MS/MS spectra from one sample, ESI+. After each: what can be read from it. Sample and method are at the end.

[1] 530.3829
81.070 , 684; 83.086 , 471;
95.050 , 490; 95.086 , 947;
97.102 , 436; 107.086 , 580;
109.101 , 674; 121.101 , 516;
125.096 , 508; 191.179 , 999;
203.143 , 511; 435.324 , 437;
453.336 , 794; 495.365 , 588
Best ion formula, uncertain: C32H52NO5+. Observed at 350 s.
Assigned peaks: m/z 81.070 C6H9+ | m/z 83.086 C6H11+ | m/z 95.050 C6H7O+ | m/z 95.086 C7H11+ | m/z 97.102 C7H13+ | m/z 107.086 C8H11+ | m/z 109.101 C8H13+ | m/z 191.179 C14H23+ | m/z 203.143 C14H19O+ | m/z 435.324 C30H43O2+ (loss of C2H9NO3) | m/z 453.336 C30H45O3+ (loss of C2H7NO2)

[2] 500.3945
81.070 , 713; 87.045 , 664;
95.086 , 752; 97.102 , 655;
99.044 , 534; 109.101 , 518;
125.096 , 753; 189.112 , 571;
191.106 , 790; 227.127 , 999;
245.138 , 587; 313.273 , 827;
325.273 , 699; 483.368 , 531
Best ion formula, uncertain: C28H54NO6+. This scan alone may not settle the call. Observed at 350 s.
Assigned peaks: m/z 81.070 C6H9+ | m/z 87.045 C4H7O2+ | m/z 95.086 C7H11+ | m/z 97.102 C7H13+ | m/z 99.044 C5H7O2+ | m/z 109.101 C8H13+ | m/z 189.112 C9H17O4+ | m/z 191.106 C12H15O2+ | m/z 227.127 C12H19O4+ | m/z 245.138 C12H21O5+ | m/z 313.273 C19H37O3+ (loss of C9H17NO3) | m/z 325.273 C20H37O3+ (loss of C8H17NO3) | m/z 483.368 C28H51O6+ (loss of NH3)

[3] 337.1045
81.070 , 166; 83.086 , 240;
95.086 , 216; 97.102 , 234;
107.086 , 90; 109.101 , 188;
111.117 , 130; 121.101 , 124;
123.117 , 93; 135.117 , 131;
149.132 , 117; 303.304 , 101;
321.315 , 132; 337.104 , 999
[M+Na]+ of C18H18O5, probably Diethylene glycol dibenzoate, O=C(OCCOCCOC(=O)c1ccccc1)c1ccccc1. This ion alone may not settle the call. Observed at 350 s.
Assigned peaks: m/z 81.070 C6H9+ | m/z 83.086 C6H11+ | m/z 95.086 C7H11+ | m/z 97.102 C7H13+ | m/z 107.086 C8H11+ | m/z 109.101 C8H13+ | m/z 135.117 C10H15+ | m/z 337.104 C18H18NaO5+ precursor

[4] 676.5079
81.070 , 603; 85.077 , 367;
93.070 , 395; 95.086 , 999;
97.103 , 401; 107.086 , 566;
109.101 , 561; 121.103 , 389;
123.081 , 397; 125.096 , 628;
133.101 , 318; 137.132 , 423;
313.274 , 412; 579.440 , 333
Fragments with one fitting formula: 137.132 C10H17+, 109.101 C8H13+, 107.086 C8H11+, 95.086 C7H11+, 93.070 C7H9+, 85.077 C4H9N2+, 81.070 C6H9+. Observed at 351 s.

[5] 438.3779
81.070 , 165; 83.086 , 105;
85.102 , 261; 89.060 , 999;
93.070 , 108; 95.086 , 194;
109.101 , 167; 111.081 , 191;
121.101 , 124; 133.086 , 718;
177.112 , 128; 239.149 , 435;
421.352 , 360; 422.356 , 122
Best ion formula, uncertain: C23H52NO6+. Likely class: Organooxygen compounds. Observed at 351 s.
Assigned peaks: m/z 81.070 C6H9+ | m/z 83.086 C6H11+ | m/z 85.102 C6H13+ | m/z 93.070 C7H9+ | m/z 95.086 C7H11+ | m/z 109.101 C8H13+ | m/z 111.081 C7H11O+ | m/z 239.149 C10H23O6+ (loss of C13H29N) | m/z 421.352 C23H49O6+ (loss of NH3)
Structure candidates for C23H48O6 [M+NH4]+, most likely first: 2-[2-[2-[2-(2-tridecoxyethoxy)ethoxy]ethoxy]ethoxy]ethanol, CCCCCCCCCCCCCOCCOCCOCCOCCOCCO, p=0.37 | not listed, p=0.63

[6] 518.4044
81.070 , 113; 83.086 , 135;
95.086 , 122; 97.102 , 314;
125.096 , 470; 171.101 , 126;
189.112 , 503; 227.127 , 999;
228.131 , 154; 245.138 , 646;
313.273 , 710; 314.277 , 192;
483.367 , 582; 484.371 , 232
Best ion formula, uncertain: C28H56NO7+. Observed at 351 s.
Assigned peaks: m/z 81.070 C6H9+ | m/z 83.086 C6H11+ | m/z 95.086 C7H11+ | m/z 97.102 C7H13+ | m/z 171.101 C9H15O3+ | m/z 189.112 C9H17O4+ | m/z 227.127 C12H19O4+ | m/z 245.138 C12H21O5+ | m/z 313.273 C19H37O3+ | m/z 483.367 C28H51O6+ (loss of H2O + NH3)

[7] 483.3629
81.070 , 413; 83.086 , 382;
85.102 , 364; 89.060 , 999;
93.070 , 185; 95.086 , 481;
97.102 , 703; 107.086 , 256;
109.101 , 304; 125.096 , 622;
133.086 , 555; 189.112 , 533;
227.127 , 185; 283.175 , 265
Fragments with one fitting formula: 109.101 C8H13+, 107.086 C8H11+, 97.102 C7H13+, 95.086 C7H11+, 93.070 C7H9+, 89.060 C4H9O2+, 85.102 C6H13+, 83.086 C6H11+, 81.070 C6H9+. Possible markers: 89.060 (polyethylene glycol unit). Observed at 352 s.

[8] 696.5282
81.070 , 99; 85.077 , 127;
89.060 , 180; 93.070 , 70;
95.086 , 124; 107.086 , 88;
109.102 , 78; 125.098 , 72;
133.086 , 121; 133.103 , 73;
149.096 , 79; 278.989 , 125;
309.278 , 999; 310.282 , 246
C36H74NO11+; most likely C36H70O11 as [M+NH4]+. No structure assigned. This scan alone may not settle the call. Observed at 352 s.
Assigned peaks: m/z 81.070 C6H9+ | m/z 89.060 C4H9O2+ | m/z 93.070 C7H9+ | m/z 95.086 C7H11+ | m/z 107.086 C8H11+ | m/z 109.102 C8H13+ | m/z 309.278 C20H37O2+
Structure candidates for C36H70O11 [M+NH4]+, most likely first: CCCCCCCCCCCC(=O)OCCOCCOCCOCCOCCOCCOCCOCCOC(=O)CCCCCCC, p=0.37 | CCCCCCCCCCCC(=O)OCCOCCOCCOCCOCCOCCOCCOCCOC(=O)C(CC)CCCC, p=0.08 | not listed, p=0.55

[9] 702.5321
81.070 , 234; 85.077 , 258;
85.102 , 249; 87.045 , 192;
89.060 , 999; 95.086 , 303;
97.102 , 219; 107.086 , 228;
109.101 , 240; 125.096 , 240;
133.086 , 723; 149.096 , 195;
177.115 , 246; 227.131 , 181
Best ion formula, uncertain: C35H76NO12+. This scan alone may not settle the call. Observed at 352 s.
Assigned peaks: m/z 81.070 C6H9+ | m/z 85.102 C6H13+ | m/z 87.045 C4H7O2+ | m/z 89.060 C4H9O2+ | m/z 95.086 C7H11+ | m/z 97.102 C7H13+ | m/z 107.086 C8H11+ | m/z 109.101 C8H13+ | m/z 177.115 C11H15NO+• | m/z 227.131 C15H17NO+•

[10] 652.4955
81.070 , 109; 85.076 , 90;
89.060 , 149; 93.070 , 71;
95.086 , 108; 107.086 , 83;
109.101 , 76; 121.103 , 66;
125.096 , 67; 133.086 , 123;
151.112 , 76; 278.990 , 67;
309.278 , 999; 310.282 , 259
Best ion formula, uncertain: C34H70NO10+. This scan alone may not settle the call. Observed at 352 s.
Assigned peaks: m/z 81.070 C6H9+ | m/z 93.070 C7H9+ | m/z 95.086 C7H11+ | m/z 107.086 C8H11+ | m/z 109.101 C8H13+ | m/z 151.112 C10H15O+ | m/z 309.278 C20H37O2+
Structure candidates for C34H66O10 [M+NH4]+, most likely first: CCCCCCCCC=CCCCCCCCC(=O)OCCOCCOCCOCCOCCOCCOCCOCCO, p=0.31 | not listed, p=0.69

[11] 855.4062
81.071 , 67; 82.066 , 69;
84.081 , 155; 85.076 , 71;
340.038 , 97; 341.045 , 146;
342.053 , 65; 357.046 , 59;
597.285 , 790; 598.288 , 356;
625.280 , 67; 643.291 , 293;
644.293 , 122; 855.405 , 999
Fragments with one fitting formula: 85.076 C4H9N2+, 84.081 C5H10N+, 82.066 C5H8N+. Possible markers: 84.081 (lysine or pipecolate immonium). Observed at 352 s.

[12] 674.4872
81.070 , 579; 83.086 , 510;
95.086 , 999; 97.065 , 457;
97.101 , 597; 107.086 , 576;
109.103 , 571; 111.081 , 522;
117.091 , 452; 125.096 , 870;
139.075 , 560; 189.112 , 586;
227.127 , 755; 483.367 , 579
Best ion formula, uncertain: C36H68NO10+. This scan alone may not settle the call. Observed at 353 s.
Assigned peaks: m/z 81.070 C6H9+ | m/z 83.086 C6H11+ | m/z 95.086 C7H11+ | m/z 97.065 C6H9O+ | m/z 97.101 C7H13+ | m/z 107.086 C8H11+ | m/z 111.081 C7H11O+ | m/z 117.091 C6H13O2+ | m/z 139.075 C8H11O2+ | m/z 189.112 C9H17O4+ | m/z 227.127 C12H19O4+ | m/z 483.367 C28H51O6+ (loss of C8H17NO4)

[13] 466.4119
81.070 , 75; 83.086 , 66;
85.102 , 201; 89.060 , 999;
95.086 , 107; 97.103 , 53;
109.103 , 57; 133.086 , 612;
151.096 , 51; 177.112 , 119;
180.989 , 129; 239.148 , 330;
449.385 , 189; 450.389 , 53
[M+NH4]+ of C25H52O6; a weak lead is CCCCCCCCCCCCCCCOCCOCCOCCOCCOCCO or something close to it. Likely class: Organooxygen compounds. Observed at 353 s.
Assigned peaks: m/z 81.070 C6H9+ | m/z 83.086 C6H11+ | m/z 85.102 C6H13+ | m/z 95.086 C7H11+ | m/z 151.096 C6H15O4+ | m/z 239.148 C10H23O6+ | m/z 449.385 C25H53O6+ (loss of NH3)
Structure candidates for C25H52O6 [M+NH4]+, most likely first: CCCCCCCCCCCCCCCOCCOCCOCCOCCOCCO, p=0.52 | not listed, p=0.48

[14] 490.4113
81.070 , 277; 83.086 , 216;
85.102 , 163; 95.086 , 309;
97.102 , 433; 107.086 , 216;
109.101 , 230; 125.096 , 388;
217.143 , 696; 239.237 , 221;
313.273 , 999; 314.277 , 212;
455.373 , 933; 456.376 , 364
Best ion formula, uncertain: C27H56NO6+. Observed at 354 s.
Assigned peaks: m/z 81.070 C6H9+ | m/z 83.086 C6H11+ | m/z 85.102 C6H13+ | m/z 95.086 C7H11+ | m/z 97.102 C7H13+ | m/z 107.086 C8H11+ | m/z 109.101 C8H13+ | m/z 217.143 C11H21O4+ | m/z 239.237 C16H31O+ | m/z 313.273 C19H37O3+ (loss of C8H19NO3) | m/z 455.373 C27H51O5+ (loss of H2O + NH3)

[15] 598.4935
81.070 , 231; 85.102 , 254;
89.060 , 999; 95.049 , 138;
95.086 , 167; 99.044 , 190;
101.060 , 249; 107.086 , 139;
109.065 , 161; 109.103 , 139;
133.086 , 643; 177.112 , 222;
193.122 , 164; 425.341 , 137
Fragments with one fitting formula: 109.065 C7H9O+, 107.086 C8H11+, 101.060 C5H9O2+, 99.044 C5H7O2+, 95.086 C7H11+, 95.049 C6H7O+, 89.060 C4H9O2+, 85.102 C6H13+, 81.070 C6H9+. Possible markers: 89.060 (polyethylene glycol unit). Observed at 354 s.

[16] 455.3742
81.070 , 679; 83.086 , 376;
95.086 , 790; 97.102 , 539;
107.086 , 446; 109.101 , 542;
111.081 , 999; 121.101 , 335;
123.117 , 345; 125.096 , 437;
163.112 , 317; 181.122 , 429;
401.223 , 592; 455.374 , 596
Best ion formula, uncertain: C27H51O5+. This ion alone may not settle the call. Observed at 354 s.
Assigned peaks: m/z 81.070 C6H9+ | m/z 83.086 C6H11+ | m/z 95.086 C7H11+ | m/z 97.102 C7H13+ | m/z 107.086 C8H11+ | m/z 109.101 C8H13+ | m/z 111.081 C7H11O+ | m/z 123.117 C9H15+ | m/z 163.112 C11H15O+ | m/z 181.122 C11H17O2+ | m/z 455.374 C27H51O5+ precursor

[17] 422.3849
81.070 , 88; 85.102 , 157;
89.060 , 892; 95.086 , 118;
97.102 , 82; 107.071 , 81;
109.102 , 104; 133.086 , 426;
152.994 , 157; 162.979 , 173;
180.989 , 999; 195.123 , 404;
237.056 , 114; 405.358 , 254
Best ion formula, uncertain: C23H52NO5+. Observed at 355 s.
Assigned peaks: m/z 81.070 C6H9+ | m/z 85.102 C6H13+ | m/z 95.086 C7H11+ | m/z 97.102 C7H13+ | m/z 107.071 C4H11O3+ | m/z 109.102 C8H13+ | m/z 195.123 C8H19O5+ | m/z 405.358 C23H49O5+ (loss of NH3)

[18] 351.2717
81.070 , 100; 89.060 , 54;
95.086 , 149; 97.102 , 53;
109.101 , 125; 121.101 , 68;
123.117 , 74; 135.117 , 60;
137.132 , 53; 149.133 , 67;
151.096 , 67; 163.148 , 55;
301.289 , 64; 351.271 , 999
Fragments with one fitting formula: 163.148 C12H19+, 149.133 C11H17+, 137.132 C10H17+, 135.117 C10H15+, 123.117 C9H15+, 109.101 C8H13+, 97.102 C7H13+, 95.086 C7H11+, 89.060 C4H9O2+, 81.070 C6H9+. Possible markers: 89.060 (polyethylene glycol unit). Formula candidates: C22H39OS+, score 0.37. Observed at 356 s.

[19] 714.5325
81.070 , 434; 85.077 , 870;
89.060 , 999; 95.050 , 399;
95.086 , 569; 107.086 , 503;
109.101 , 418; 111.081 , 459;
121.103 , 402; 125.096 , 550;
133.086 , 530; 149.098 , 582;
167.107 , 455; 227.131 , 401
Fragments with one fitting formula: 111.081 C7H11O+, 109.101 C8H13+, 107.086 C8H11+, 95.086 C7H11+, 95.050 C6H7O+, 89.060 C4H9O2+, 85.077 C4H9N2+, 81.070 C6H9+. Possible markers: 89.060 (polyethylene glycol unit). Observed at 356 s.

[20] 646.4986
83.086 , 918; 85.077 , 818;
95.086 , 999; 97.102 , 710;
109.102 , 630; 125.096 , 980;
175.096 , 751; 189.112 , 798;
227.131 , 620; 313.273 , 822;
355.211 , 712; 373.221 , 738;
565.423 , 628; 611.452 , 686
Fragments with one fitting formula: 109.102 C8H13+, 97.102 C7H13+, 95.086 C7H11+, 85.077 C4H9N2+, 83.086 C6H11+. Observed at 357 s.

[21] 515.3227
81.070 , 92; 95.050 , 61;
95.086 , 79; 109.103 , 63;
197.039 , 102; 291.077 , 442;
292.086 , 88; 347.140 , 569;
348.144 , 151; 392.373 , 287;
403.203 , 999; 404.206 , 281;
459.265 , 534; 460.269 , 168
Best ion formula, uncertain: C24H51O9S+. This scan alone may not settle the call. Observed at 357 s.

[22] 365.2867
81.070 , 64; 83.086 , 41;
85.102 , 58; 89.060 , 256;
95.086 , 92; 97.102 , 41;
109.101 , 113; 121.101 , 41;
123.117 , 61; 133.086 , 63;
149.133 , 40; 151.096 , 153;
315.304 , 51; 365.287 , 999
Fragments with one fitting formula: 149.133 C11H17+, 123.117 C9H15+, 109.101 C8H13+, 97.102 C7H13+, 95.086 C7H11+, 89.060 C4H9O2+, 85.102 C6H13+, 83.086 C6H11+, 81.070 C6H9+. Possible markers: 89.060 (polyethylene glycol unit). Observed at 358 s.

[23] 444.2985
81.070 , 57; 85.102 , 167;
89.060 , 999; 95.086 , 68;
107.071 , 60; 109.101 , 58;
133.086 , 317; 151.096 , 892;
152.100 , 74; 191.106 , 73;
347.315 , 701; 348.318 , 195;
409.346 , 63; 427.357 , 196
[M+NH4]+ of C20H42O7S; probably 2-[2-(2-tetradecoxyethoxy)ethoxy]ethyl hydrogen sulfate, CCCCCCCCCCCCCCOCCOCCOCCOS(=O)(=O)O or a near isomer. Likely class: Organic sulfuric acids and derivatives. Observed at 358 s.
Assigned peaks: m/z 81.070 C6H9+ | m/z 85.102 C6H13+ | m/z 89.060 C4H9O2+ | m/z 95.086 C7H11+ | m/z 107.071 C4H11O3+ | m/z 109.101 C8H13+ | m/z 151.096 C6H15O4+ | m/z 191.106 C12H15O2+ | m/z 347.315 C20H43O4+ (loss of H3NO3S)
Structure candidates for C20H42O7S [M+NH4]+, most likely first: 2-[2-(2-tetradecoxyethoxy)ethoxy]ethyl hydrogen sulfate, CCCCCCCCCCCCCCOCCOCCOCCOS(=O)(=O)O, p=0.71 | not listed, p=0.29

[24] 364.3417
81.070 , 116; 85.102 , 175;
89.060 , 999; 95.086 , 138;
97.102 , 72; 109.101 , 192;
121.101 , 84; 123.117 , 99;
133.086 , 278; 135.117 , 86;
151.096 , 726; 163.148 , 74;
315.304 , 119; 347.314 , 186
Best ion formula, uncertain: C20H46NO4+. Observed at 358 s.
Assigned peaks: m/z 81.070 C6H9+ | m/z 85.102 C6H13+ | m/z 95.086 C7H11+ | m/z 97.102 C7H13+ | m/z 109.101 C8H13+ | m/z 123.117 C9H15+ | m/z 135.117 C10H15+ | m/z 151.096 C6H15O4+ | m/z 163.148 C12H19+ | m/z 347.314 C20H43O4+ (loss of NH3)
Structure candidates for C20H42O4 [M+NH4]+, most likely first: 2-[2-(2-tetradecoxyethoxy)ethoxy]ethanol, CCCCCCCCCCCCCCOCCOCCOCCO, p=0.44 | 2-[2-(2-tetradecan-2-yloxyethoxy)ethoxy]ethanol, CCCCCCCCCCCCC(C)OCCOCCOCCO, p=0.06 | not listed, p=0.50

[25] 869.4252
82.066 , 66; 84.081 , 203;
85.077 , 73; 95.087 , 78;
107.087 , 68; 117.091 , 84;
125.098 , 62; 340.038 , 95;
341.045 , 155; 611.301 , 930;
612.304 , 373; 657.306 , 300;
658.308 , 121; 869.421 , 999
Fragments with one fitting formula: 117.091 C6H13O2+, 85.077 C4H9N2+, 84.081 C5H10N+. Possible markers: 84.081 (lysine or pipecolate immonium). Observed at 358 s.

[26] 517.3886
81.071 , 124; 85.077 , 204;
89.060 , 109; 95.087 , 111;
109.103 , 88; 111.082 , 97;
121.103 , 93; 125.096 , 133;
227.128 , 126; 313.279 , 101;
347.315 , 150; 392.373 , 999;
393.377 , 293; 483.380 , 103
Fragments with one fitting formula: 89.060 C4H9O2+, 85.077 C4H9N2+. Observed at 359 s.

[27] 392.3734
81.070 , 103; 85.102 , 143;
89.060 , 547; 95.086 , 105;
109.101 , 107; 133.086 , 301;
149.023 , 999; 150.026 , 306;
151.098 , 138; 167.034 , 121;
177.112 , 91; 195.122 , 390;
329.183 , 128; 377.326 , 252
Best ion formula, uncertain: C22H50NO4+. Observed at 359 s.

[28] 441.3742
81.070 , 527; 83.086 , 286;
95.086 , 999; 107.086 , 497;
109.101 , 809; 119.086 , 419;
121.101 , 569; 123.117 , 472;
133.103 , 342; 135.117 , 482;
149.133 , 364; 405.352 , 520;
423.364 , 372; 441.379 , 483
C30H49O2+; most likely C30H48O2 as [M+H]+. No structure assigned. Likely class: Prenol lipids. This scan alone may not settle the call. Observed at 359 s.
Assigned peaks: m/z 81.070 C6H9+ | m/z 83.086 C6H11+ | m/z 95.086 C7H11+ | m/z 107.086 C8H11+ | m/z 109.101 C8H13+ | m/z 119.086 C9H11+ | m/z 123.117 C9H15+ | m/z 135.117 C10H15+ | m/z 149.133 C11H17+ | m/z 405.352 C30H45+ (loss of 2 H2O) | m/z 423.364 C30H47O+ (loss of H2O)
Structure candidates for C30H48O2 [M+H]+, most likely first: CC(C)C1CCC2(C)C3C(C=C4C5CC(C)(C)CCC5(C)CCC42C)OC(=O)CCC13C, p=0.05 | 11-oxo-beta-amyrin, CC1(C)CCC2(C)CCC3(C)C(=CC(=O)C4C5(C)CCC(O)C(C)(C)C5CCC43C)C2C1, p=0.04 | 11-oxo-alpha-amyrin, CC1CCC2(C)CCC3(C)C(=CC(=O)C4C5(C)CCC(O)C(C)(C)C5CCC43C)C2C1C, p=0.04 | not listed, p=0.87

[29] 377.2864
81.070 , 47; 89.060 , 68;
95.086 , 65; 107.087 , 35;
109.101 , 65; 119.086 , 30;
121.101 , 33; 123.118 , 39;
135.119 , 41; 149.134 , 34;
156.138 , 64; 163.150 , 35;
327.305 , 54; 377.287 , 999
Fragments with one fitting formula: 156.138 C9H18NO+, 119.086 C9H11+, 109.101 C8H13+, 95.086 C7H11+, 89.060 C4H9O2+, 81.070 C6H9+. Possible markers: 89.060 (polyethylene glycol unit). Observed at 360 s.

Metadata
Listed for the study as a whole: Homo sapiens, environmental samples
Instrument: Orbitrap (Q-Exactive)
Study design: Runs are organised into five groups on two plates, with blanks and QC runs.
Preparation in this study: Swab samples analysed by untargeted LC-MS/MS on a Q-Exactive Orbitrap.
Material: swab
